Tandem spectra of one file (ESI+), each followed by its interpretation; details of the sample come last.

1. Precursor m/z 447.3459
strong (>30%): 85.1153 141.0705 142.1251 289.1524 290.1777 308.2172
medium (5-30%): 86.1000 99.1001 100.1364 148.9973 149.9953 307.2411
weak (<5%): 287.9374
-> Tentative composition C28H47O4+. This scan alone may not settle the call. Some main peaks are unassigned, so the spectrum may be mixed. Retention 1927 s.

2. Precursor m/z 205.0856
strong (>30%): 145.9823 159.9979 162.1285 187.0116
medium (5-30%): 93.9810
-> Tentative composition C12H13O3+. This scan alone may not settle the call. Retention 1928 s.

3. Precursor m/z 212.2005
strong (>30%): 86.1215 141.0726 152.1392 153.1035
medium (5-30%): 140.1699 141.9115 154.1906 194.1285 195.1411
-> Tentative composition C13H26NO+. This scan alone may not settle the call. Some main peaks are unassigned, so the spectrum may be mixed. Retention 1934 s.

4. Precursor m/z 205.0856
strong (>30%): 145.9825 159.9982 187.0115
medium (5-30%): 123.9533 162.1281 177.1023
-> Tentative composition C12H13O3+. This scan alone may not settle the call. Retention 1938 s.

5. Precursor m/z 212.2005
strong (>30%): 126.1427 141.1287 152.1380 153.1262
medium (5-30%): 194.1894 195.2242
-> Tentative composition C13H26NO+. This scan alone may not settle the call. Retention 1944 s.

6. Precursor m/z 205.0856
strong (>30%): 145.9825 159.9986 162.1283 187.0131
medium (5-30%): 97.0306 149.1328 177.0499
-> Tentative composition C12H13O3+. This scan alone may not settle the call. Retention 1948 s.

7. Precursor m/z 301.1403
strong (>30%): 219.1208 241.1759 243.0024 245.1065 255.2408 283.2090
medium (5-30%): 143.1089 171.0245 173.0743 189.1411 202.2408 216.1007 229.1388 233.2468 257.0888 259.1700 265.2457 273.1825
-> Tentative composition C16H22NaO4+. This scan alone may not settle the call. Retention 1952 s.

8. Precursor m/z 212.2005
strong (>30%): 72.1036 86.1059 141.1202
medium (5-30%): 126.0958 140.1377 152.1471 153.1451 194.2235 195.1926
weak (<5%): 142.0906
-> Tentative composition C13H26NO+. This scan alone may not settle the call. Some main peaks are unassigned, so the spectrum may be mixed. Retention 1954 s.

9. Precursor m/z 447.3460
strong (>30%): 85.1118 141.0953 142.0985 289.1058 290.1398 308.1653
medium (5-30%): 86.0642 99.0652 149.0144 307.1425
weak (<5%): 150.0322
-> Tentative composition C28H47O4+. This scan alone may not settle the call. Some main peaks are unassigned, so the spectrum may be mixed. Retention 1957 s.

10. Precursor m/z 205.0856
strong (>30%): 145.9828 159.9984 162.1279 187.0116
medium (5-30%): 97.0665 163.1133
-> Tentative composition C12H13O3+. This scan alone may not settle the call. Retention 1958 s.

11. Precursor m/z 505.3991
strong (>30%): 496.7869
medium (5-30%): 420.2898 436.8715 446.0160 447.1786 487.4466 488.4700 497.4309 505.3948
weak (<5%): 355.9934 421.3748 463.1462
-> Tentative composition C30H53N2O4+. This scan alone may not settle the call. Some main peaks are unassigned, so the spectrum may be mixed. Retention 1971 s.

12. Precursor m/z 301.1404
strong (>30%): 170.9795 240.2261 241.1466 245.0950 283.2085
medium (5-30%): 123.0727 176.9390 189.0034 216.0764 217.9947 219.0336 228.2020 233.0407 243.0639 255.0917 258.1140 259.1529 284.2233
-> Tentative composition C16H22NaO4+. Retention 1972 s.

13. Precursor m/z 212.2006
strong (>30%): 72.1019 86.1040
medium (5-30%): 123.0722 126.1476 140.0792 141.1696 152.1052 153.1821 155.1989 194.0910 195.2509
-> Tentative composition C13H26NO+. This scan alone may not settle the call. Some main peaks are unassigned, so the spectrum may be mixed. Retention 1974 s.

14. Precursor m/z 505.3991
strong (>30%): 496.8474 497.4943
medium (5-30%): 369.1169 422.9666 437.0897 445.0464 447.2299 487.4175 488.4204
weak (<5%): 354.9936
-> Tentative composition C30H53N2O4+. This scan alone may not settle the call. Some main peaks are unassigned, so the spectrum may be mixed. Retention 1981 s.

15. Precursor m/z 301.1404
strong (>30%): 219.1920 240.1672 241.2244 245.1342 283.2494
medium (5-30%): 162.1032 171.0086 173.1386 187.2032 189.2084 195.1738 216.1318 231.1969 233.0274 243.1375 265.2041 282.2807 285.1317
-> Tentative composition C16H22NaO4+. This scan alone may not settle the call. Retention 1982 s.

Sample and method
Source: Homo sapiens
Acquired on: LTQ Velos ETD
This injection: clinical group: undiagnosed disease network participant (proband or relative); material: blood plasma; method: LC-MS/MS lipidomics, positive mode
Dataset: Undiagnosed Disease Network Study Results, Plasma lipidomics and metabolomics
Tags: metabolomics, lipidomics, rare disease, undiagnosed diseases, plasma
